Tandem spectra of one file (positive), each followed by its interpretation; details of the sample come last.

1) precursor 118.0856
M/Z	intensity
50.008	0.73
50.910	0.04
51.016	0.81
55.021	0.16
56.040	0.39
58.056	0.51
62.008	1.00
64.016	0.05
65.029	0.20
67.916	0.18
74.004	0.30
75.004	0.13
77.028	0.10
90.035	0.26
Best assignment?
Composition C5H12NO2+; not identified further. A better scan would help confirm this. Much of the strong signal is not assigned to this ion. Elutes at 1.7 min.

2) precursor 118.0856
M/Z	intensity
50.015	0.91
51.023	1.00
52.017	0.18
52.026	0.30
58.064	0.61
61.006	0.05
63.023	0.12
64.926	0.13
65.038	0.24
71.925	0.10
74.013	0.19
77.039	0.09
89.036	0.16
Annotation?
Ion formula probably C5H12NO2+. Elutes at 1.6 min.
Assigned peaks: m/z 51.023 C4H3+ loss of CH9NO2; m/z 58.064 C3H8N+ loss of C2H4O2; m/z 65.038 C5H5+ loss of 2 H2O + NH3

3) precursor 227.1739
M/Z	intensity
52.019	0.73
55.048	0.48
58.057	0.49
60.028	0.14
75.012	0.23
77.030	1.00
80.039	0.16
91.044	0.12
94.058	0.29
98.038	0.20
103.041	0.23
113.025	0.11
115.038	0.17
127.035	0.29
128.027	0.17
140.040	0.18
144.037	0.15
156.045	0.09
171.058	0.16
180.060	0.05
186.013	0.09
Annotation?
Ion formula probably C12H23N2O2+. A better scan would help confirm this. Much of the strong signal is not assigned to this ion. Elutes at 1.5 min.

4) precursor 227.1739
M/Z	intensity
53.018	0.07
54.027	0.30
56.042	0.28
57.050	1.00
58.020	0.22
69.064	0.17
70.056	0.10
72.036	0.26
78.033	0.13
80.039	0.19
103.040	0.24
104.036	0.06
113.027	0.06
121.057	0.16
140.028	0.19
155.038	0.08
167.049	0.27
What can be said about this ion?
Ion formula probably C12H23N2O2+. A better scan would help confirm this. Much of the strong signal is not assigned to this ion. Elutes at 1.5 min.

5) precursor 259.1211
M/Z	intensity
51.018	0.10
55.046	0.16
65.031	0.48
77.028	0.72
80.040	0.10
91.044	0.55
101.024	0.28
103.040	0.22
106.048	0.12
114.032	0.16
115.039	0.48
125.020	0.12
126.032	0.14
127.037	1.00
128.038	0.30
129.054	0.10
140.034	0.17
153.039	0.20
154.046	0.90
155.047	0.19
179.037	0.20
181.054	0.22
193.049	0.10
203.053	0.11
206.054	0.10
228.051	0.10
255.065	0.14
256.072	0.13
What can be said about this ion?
Composition C18H15N2+; not identified further. A better scan would help confirm this. Much of the strong signal is not assigned to this ion. Elutes at 1.6 min.

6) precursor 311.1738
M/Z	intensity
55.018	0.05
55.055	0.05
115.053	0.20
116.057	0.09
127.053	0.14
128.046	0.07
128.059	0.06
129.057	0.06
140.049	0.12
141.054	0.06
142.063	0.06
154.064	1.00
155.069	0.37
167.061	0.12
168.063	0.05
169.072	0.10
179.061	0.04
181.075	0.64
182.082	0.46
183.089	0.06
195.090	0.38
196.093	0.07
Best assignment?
Ion C19H23N2O2+, likely [M+H]+ of C19H22N2O2; structure open. Elutes at 1.5 min.
Assigned peaks: m/z 55.018 C3H3O+; m/z 55.055 C4H7+; m/z 115.053 C9H7+; m/z 127.053 C10H7+; m/z 140.049 C10H6N+; m/z 142.063 C10H8N+; m/z 154.064 C11H8N+; m/z 167.061 C11H7N2+; m/z 179.061 C12H7N2+; m/z 181.075 C12H9N2+; m/z 195.090 C13H11N2+
Structure candidates for C19H22N2O2 [M+H]+, most likely first: O=C(O)CCCCCCCc1nccc2c1[nH]c1ccccc12 (in silico) (0.08); CC(C)(O)C1CCC(Cc2nccc3c2[nH]c2ccccc23)O1 (0.06); n-pentyl beta-carboline-1-propionate, CCCCCOC(=O)CCc1nccc2c1[nH]c1ccccc12 (0.06); other (0.80)

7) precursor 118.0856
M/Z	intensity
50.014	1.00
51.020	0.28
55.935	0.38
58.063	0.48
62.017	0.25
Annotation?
Ion formula probably C5H12NO2+. Much of the strong signal is not assigned to this ion. Elutes at 1.6 min.

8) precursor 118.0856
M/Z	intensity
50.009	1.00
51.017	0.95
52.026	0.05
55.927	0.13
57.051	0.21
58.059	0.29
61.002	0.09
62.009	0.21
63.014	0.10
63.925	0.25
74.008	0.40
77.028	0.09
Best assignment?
Composition C5H12NO2+; not identified further. A better scan would help confirm this. Much of the strong signal is not assigned to this ion. Elutes at 1.5 min.

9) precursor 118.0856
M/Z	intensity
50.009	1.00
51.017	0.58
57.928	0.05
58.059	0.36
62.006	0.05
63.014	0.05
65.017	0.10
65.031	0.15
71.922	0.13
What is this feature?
Composition C5H12NO2+; not identified further. A better scan would help confirm this. Much of the strong signal is not assigned to this ion. Elutes at 1.5 min.

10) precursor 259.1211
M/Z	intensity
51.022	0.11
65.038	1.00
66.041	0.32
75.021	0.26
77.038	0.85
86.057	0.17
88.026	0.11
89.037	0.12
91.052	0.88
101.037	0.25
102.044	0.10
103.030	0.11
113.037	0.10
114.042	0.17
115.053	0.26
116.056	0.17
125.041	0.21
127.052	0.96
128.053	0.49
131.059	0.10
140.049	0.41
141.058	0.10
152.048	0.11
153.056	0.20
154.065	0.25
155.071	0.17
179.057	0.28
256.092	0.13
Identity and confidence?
Ion formula probably C18H15N2+. This ion alone may not settle the call. Much of the strong signal is not assigned to this ion. Elutes at 1.6 min.

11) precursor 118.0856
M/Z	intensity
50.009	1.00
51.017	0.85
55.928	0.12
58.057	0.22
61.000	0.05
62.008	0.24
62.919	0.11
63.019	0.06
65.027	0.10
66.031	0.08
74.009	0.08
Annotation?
Composition C5H12NO2+; not identified further. A better scan would help confirm this. Much of the strong signal is not assigned to this ion. Elutes at 1.6 min.

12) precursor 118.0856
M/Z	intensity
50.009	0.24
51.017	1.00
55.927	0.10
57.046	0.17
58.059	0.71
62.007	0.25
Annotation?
Composition C5H12NO2+; not identified further. A better scan would help confirm this. Much of the strong signal is not assigned to this ion. Elutes at 1.6 min.

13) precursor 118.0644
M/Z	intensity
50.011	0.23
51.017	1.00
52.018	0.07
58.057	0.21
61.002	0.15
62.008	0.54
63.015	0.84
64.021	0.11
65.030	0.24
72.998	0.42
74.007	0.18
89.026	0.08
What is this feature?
Ion formula probably C8H8N+. Much of the strong signal is not assigned to this ion. Elutes at 1.5 min.

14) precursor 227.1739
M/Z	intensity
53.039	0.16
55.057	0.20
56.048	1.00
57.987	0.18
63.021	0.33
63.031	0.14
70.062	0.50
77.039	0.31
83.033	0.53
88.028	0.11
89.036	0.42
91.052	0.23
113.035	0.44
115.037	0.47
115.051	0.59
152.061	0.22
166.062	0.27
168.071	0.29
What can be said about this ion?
Ion formula probably C12H23N2O2+. A better scan would help confirm this. Much of the strong signal is not assigned to this ion. Elutes at 1.5 min.

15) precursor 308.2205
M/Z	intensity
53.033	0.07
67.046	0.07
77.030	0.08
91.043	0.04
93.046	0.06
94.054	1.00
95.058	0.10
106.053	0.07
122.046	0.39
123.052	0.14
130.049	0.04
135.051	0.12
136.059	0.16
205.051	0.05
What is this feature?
Ion formula probably C18H30NO3+. A better scan would help confirm this. Much of the strong signal is not assigned to this ion. Elutes at 1.6 min.

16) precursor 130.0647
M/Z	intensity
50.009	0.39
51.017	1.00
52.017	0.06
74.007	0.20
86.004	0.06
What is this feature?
Ion formula probably C9H8N+. Much of the strong signal is not assigned to this ion. Elutes at 1.5 min.

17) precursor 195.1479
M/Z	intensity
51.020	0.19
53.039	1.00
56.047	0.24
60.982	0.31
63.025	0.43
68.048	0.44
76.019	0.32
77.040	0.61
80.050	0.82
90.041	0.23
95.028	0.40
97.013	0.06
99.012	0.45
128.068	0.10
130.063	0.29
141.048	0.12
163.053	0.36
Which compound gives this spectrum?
Ion formula probably C11H19N2O+. A better scan would help confirm this. Elutes at 1.6 min.

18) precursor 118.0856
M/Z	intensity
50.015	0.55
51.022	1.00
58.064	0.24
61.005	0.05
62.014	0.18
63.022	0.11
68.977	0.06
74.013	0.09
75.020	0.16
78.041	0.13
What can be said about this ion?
Ion formula probably C5H12NO2+. Elutes at 1.5 min.
Assigned peaks: m/z 51.022 C4H3+ loss of CH9NO2; m/z 58.064 C3H8N+ loss of C2H4O2

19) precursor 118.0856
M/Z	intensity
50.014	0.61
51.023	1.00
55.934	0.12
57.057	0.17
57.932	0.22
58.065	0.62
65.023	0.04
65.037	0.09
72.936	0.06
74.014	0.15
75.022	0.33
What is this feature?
Ion formula probably C5H12NO2+. Elutes at 1.6 min.
Assigned peaks: m/z 51.023 C4H3+ loss of CH9NO2; m/z 58.065 C3H8N+ loss of C2H4O2; m/z 65.037 C5H5+ loss of 2 H2O + NH3

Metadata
Organism or sample type: Antarctic bacteria
Instrument: Agilent QTOF
Preparation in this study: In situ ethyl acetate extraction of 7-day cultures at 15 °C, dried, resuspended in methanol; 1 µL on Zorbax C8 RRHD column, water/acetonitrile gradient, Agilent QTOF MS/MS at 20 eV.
Sample: medium: IMA
Study: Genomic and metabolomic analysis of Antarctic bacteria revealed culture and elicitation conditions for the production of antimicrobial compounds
